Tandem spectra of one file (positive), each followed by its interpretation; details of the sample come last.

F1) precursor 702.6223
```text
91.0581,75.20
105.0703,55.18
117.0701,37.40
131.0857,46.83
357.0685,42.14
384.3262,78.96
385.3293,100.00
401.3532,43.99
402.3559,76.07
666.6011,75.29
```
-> Best ion formula, uncertain: C44H81N2O4+. The selected precursor is its M+1 isotope peak. RT = 12.0 min

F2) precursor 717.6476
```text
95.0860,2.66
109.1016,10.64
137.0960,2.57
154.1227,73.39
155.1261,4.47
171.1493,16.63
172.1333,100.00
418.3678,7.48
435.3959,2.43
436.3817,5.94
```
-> Small ions: 109.1016 C8H13+. Ranked ion formulas (unconfirmed): C45H85N2O4+, score 0.12. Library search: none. RT = 12.1 min

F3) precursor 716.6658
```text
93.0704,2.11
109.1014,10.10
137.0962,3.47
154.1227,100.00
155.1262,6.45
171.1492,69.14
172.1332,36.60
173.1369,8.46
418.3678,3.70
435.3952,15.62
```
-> Small ions: 109.1014 C8H13+. Ranked ion formulas (unconfirmed): C45H86N3O3+, score 0.26. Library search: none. RT = 12.2 min

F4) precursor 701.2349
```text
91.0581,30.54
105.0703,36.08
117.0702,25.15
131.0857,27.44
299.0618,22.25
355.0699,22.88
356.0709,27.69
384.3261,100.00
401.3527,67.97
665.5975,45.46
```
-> Small ions: 131.0857 C10H11+, 117.0702 C9H9+, 105.0703 C8H9+. Formula: undetermined. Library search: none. RT = 12.0 min

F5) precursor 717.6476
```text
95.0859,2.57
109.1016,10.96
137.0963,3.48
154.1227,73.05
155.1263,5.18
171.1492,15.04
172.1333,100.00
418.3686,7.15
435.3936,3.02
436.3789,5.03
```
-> Small ions: 109.1016 C8H13+. Ranked ion formulas (unconfirmed): C45H85N2O4+, score 0.29. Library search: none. RT = 12.0 min

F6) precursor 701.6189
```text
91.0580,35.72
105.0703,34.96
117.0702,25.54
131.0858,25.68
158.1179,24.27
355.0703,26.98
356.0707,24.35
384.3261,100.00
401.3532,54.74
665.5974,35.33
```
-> Best ion formula, uncertain: C44H81N2O4+. RT = 12.1 min.
Structure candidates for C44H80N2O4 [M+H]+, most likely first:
  CCCCCCC(O)CCCCCCCCCCC(=O)NCc1cccc(CNC(=O)CCCCCCCCCCC(O)CCCCCC)c1 (0.04)
  CCCCCCC(O)CCCCCCCCCCC(=O)NCc1ccc(CNC(=O)CCCCCCCCCCC(O)CCCCCC)cc1 (0.04)
  CCCCCCCCC(O)CCCCCCCCC(=O)NCc1cccc(CNC(=O)CCCCCCCCC(O)CCCCCCCC)c1 (0.04)
  not listed (0.88)
Peaks:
  105.0703: C8H9+
  117.0702: C9H9+
  131.0858: C10H11+
  158.1179: C8H16NO2+
  384.3261: C26H42NO+
  401.3532: C26H45N2O+

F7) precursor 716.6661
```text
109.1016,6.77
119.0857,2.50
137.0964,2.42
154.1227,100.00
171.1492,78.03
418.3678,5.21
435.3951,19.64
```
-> Small ions: 109.1016 C8H13+. Ranked ion formulas (unconfirmed): C45H86N3O3+, score 0.37. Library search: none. RT = 12.0 min

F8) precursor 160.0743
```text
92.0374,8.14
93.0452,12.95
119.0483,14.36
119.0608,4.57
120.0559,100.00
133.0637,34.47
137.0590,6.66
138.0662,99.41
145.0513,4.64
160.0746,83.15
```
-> Precursor loses HCN to 133.0637. Small ions: 120.0559 C6H6N3+, 93.0452 C5H5N2+. Formula: undetermined. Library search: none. RT = 12.2 min

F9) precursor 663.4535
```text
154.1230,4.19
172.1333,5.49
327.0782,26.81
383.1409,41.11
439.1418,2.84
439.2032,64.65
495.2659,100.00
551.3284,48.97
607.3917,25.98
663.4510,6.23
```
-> [M+H]+ of C42H63O4P, probably Tris(2,4-di-tert-butylphenyl)phosphate, CC(C)(C)c1ccc(OP(=O)(Oc2ccc(C(C)(C)C)cc2C(C)(C)C)Oc2ccc(C(C)(C)C)cc2C(C)(C)C)c(C(C)(C)C)c1. RT = 12.2 min.
Structure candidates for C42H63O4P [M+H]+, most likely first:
  Tris(2,4-di-tert-butylphenyl)phosphate, CC(C)(C)c1ccc(OP(=O)(Oc2ccc(C(C)(C)C)cc2C(C)(C)C)Oc2ccc(C(C)(C)C)cc2C(C)(C)C)c(C(C)(C)C)c1 (0.77)
  tris(3,5-ditert-butylphenyl) phosphate, CC(C)(C)c1cc(OP(=O)(Oc2cc(C(C)(C)C)cc(C(C)(C)C)c2)Oc2cc(C(C)(C)C)cc(C(C)(C)C)c2)cc(C(C)(C)C)c1 (0.04)
  not listed (0.19)
Peaks:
  327.0782: C18H16O4P+
  383.1409: C22H24O4P+
  439.2032: C26H32O4P+
  495.2659: C30H40O4P+ loss of C12H24
  551.3284: C34H48O4P+ loss of C8H16
  607.3917: C38H56O4P+ loss of C4H8
  663.4510: precursor

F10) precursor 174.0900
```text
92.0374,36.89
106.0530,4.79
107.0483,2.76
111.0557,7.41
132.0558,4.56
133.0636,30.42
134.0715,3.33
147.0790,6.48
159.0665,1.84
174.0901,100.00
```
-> Precursor loses HCN to 147.0790. Small ions: 134.0715 C7H8N3+, 132.0558 C7H6N3+. Formula: undetermined. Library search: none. RT = 12.0 min

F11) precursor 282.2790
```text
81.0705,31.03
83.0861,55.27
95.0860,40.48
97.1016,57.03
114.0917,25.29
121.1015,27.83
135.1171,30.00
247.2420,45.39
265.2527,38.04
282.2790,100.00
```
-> A weak lead: FA 18:1 amide, C18H35NO, [M+H]+. RT = 12.2 min.
Peaks:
  81.0705: C6H9+
  83.0861: C6H11+ loss of C12H25NO
  95.0860: C7H11+ loss of C11H25NO
  97.1016: C7H13+ loss of C11H23NO
  114.0917: C6H12NO+ loss of C12H24
  121.1015: C9H13+ loss of C9H23NO
  135.1171: C10H15+ loss of C8H21NO
  247.2420: C18H31+ loss of H2O + NH3
  265.2527: C18H33O+ loss of NH3
  282.2790: precursor

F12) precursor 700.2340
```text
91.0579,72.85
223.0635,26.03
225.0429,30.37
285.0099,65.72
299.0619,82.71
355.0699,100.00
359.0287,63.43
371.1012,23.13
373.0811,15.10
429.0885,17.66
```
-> Likely siloxane background ion. RT = 12.2 min

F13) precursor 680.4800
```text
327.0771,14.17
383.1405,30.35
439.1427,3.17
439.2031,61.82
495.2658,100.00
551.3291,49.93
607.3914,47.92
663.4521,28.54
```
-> [M+NH4]+ of C42H63O4P, probably Tris(2,4-di-tert-butylphenyl)phosphate, CC(C)(C)c1ccc(OP(=O)(Oc2ccc(C(C)(C)C)cc2C(C)(C)C)Oc2ccc(C(C)(C)C)cc2C(C)(C)C)c(C(C)(C)C)c1. RT = 12.1 min.
Structure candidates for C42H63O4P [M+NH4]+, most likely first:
  Tris(2,4-di-tert-butylphenyl)phosphate, CC(C)(C)c1ccc(OP(=O)(Oc2ccc(C(C)(C)C)cc2C(C)(C)C)Oc2ccc(C(C)(C)C)cc2C(C)(C)C)c(C(C)(C)C)c1 (0.84)
  not listed (0.16)
Peaks:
  383.1405: C22H24O4P+
  439.2031: C26H32O4P+
  495.2658: C30H40O4P+ loss of C12H27N
  551.3291: C34H48O4P+ loss of C8H19N
  607.3914: C38H56O4P+ loss of C4H11N

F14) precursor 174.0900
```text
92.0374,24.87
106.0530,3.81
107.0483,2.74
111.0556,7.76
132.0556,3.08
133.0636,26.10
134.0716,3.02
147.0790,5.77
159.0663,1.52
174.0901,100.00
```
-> Precursor loses HCN to 147.0790. Small ions: 134.0716 C7H8N3+, 132.0556 C7H6N3+. Formula: undetermined. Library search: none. RT = 12.1 min

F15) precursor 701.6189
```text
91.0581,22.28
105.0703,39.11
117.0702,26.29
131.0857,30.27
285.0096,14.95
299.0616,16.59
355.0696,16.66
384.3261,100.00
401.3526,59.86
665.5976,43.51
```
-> Best ion formula, uncertain: C44H81N2O4+. RT = 12.0 min.
Structure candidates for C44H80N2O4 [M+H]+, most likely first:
  CCCCCCC(O)CCCCCCCCCCC(=O)NCc1cccc(CNC(=O)CCCCCCCCCCC(O)CCCCCC)c1 (0.10)
  CCCCCCC(O)CCCCCCCCCCC(=O)NCc1ccc(CNC(=O)CCCCCCCCCCC(O)CCCCCC)cc1 (0.08)
  not listed (0.82)
Peaks:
  105.0703: C8H9+
  117.0702: C9H9+
  131.0857: C10H11+
  384.3261: C26H42NO+
  401.3526: C26H45N2O+
  665.5976: C44H77N2O2+ loss of 2 H2O

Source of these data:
Source given for the study: environmental samples
MS platform: Q Exactive
Preparation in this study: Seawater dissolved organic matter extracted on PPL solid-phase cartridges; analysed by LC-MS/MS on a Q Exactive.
Setting: coastal survey (MBHUI)
Extract: PPL solid phase extraction
Material: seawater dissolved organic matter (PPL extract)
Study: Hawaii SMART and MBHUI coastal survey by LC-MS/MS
Keywords: DOM, Hawaii, Non-targeted LC-MS/MS
MassIVE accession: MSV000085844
